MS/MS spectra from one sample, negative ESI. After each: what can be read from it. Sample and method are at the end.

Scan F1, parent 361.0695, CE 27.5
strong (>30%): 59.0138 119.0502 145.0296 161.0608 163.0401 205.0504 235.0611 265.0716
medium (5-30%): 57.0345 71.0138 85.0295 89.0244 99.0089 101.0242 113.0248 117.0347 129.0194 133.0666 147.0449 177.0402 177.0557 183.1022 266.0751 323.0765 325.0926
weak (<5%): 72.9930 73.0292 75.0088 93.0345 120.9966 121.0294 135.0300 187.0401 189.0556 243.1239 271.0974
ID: Tentatively O=C(C=Cc1ccc(O)cc1)OCC1OC(O)C(O)C(O)C1O or a related isomer (C15H18O8, [M+Cl]-). Class: Cinnamic acids and derivatives. Estimated probability 0.50.
Structure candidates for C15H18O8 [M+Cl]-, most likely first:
  O=C(C=Cc1ccc(O)cc1)OCC1OC(O)C(O)C(O)C1O (26%)
  O=CC(O)C(O)C(O)C(O)COC(=O)C=Cc1ccc(O)cc1 (3%)
  other (71%)

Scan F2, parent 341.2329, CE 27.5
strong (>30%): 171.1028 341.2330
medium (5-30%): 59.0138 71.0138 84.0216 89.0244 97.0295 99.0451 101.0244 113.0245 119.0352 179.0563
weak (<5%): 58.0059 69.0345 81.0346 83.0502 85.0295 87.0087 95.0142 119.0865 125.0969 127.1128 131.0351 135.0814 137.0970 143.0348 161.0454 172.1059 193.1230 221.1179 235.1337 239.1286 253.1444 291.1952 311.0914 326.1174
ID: Assigned ions: 171.1028 C9H15O3-, 89.0244 C3H5O3-. Probably FA 18:2;O3 methyl ester, C19H34O5, as [M-H]-. Estimated probability 0.71.

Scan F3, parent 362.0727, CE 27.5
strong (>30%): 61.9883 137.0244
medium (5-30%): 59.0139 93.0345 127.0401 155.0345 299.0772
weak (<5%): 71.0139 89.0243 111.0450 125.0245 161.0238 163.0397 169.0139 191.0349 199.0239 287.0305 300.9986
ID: By mass alone: 127.0401 C6H7O3-, 93.0345 C6H5O-, 59.0139 C2H3O2-. Often a marker: 93.0345 (phenolate); isomers are possible.

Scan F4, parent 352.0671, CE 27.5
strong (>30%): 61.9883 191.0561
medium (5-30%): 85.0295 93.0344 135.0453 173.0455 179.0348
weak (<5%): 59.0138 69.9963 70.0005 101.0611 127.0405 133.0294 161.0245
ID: Peaks explained: 173.0455 C7H9O5-, 135.0453 C8H7O2-. Ion formula probably C15H14NO9-.

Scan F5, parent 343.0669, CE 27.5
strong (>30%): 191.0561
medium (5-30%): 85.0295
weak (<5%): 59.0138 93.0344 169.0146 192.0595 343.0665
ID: Likely Theogallin, O=C(OC1CC(O)(C(=O)O)CC(O)C1O)c1cc(O)c(O)c(O)c1 or a close isomer (C14H16O10, [M-H]-). Class: Organooxygen compounds. Estimated probability 0.80.
Structure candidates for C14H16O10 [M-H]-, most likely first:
  O=C(OC1(C(=O)O)CC(O)C(O)C(O)C1)c1cc(O)c(O)c(O)c1 (16%)
  Theogallin, O=C(OC1CC(O)(C(=O)O)CC(O)C1O)c1cc(O)c(O)c(O)c1 (15%)
  other (69%)

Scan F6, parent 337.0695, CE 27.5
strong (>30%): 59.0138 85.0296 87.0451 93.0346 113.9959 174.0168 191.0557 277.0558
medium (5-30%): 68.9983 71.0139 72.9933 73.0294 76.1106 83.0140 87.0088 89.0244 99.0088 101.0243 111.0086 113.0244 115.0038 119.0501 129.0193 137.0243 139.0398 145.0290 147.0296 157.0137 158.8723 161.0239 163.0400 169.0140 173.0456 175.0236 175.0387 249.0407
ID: By mass alone: 93.0346 C6H5O-, 85.0296 C4H5O2-, 59.0138 C2H3O2-. Often a marker: 93.0346 (phenolate); isomers are possible.

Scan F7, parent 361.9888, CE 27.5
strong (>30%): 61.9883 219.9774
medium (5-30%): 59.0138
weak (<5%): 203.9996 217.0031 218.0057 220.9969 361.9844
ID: Formula candidates: C13H7ClF2NO7-, score 0.16. By mass alone: 59.0138 C2H3O2-.

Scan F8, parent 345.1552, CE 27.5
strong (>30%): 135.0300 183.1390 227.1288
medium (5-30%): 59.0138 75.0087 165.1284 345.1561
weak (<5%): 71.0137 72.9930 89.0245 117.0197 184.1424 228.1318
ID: Likely formula C16H26O8 ([M-H]-, ion C16H25O8-). Estimated probability 0.86.

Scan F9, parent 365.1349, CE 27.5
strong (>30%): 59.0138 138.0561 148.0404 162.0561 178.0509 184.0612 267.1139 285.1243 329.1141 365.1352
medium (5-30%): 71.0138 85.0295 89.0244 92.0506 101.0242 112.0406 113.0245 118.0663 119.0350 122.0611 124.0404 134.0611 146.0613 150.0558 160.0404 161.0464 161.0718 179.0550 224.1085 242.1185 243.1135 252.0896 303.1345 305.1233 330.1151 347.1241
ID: Formula candidates: C17H21N2O7-, score 0.77; C18H22FN2O3S-, score 0.20. Top candidate: [M-H]- of C17H22N2O7. Neutral losses: H2O to 347.1241, 2 H2O to 329.1141, C8H13NO5 to 162.0561. By mass alone: 138.0561 C7H8NO2-, 71.0138 C3H3O2-, 59.0138 C2H3O2-.

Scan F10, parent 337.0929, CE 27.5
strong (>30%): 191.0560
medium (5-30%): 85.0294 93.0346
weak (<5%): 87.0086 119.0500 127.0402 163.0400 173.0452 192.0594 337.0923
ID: Assigned ions: 191.0560 C7H11O6-, 93.0346 C6H5O-, 85.0294 C4H5O2-. Likely formula C16H18O8 ([M-H]-, ion C16H17O8-). Class: Organooxygen compounds. Estimated probability 0.86.
Structure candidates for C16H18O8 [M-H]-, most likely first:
  O=C(C=Cc1ccc(O)cc1)OC1CC(O)(C(=O)O)CC(O)C1O (30%)
  O=C(C=Cc1ccc(O)cc1)OC1(C(=O)O)CC(O)C(O)C(O)C1 (17%)
  O=C(C=Cc1ccc(O)cc1)OC(=O)C1(O)CC(O)C(O)C(O)C1 (12%)
  other (41%)

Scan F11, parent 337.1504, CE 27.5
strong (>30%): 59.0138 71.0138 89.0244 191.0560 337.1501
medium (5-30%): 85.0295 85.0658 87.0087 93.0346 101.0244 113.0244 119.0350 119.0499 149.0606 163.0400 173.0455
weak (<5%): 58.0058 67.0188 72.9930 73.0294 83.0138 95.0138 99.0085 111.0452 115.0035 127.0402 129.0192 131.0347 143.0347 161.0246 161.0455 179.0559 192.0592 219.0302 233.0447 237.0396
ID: Ion formula probably C14H25O9-. Estimated probability 0.89.

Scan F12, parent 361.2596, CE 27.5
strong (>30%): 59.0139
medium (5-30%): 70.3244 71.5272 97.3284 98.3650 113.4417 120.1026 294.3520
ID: Composition C19H37O6-; not identified further. Much of the strong signal is not assigned to this ion.

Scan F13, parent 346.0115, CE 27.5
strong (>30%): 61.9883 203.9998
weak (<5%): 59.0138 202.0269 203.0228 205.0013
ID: Unassigned.

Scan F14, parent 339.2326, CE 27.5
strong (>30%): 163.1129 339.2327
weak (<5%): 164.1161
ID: [M-H]- of C23H32O2, probably 2,2`-Methylenebis(6-tert-butyl-p-cresol), Cc1cc(Cc2cc(C)cc(C(C)(C)C)c2O)c(O)c(C(C)(C)C)c1. Class: Benzene and substituted derivatives. Estimated probability 0.88.
Structure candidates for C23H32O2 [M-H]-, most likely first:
  2,2`-Methylenebis(6-tert-butyl-p-cresol), Cc1cc(Cc2cc(C)cc(C(C)(C)C)c2O)c(O)c(C(C)(C)C)c1 (88%)
  other (12%)

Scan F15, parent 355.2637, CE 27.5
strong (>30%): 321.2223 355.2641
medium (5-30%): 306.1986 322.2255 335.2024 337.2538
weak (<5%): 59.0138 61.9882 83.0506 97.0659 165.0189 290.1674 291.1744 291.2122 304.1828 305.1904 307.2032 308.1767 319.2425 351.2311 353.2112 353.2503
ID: Ion formula probably C24H35O2-. Estimated probability 0.83.

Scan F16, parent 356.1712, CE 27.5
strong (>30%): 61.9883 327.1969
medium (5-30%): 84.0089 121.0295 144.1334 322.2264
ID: Ion formula probably C17H26NO7-. Estimated probability 0.75.

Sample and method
Species named by the depositors: Rosa multiflora
MS platform: Q Exactive
Title: Reference metabolome of Rosa multiflora, several tissues, redundant spectra removed
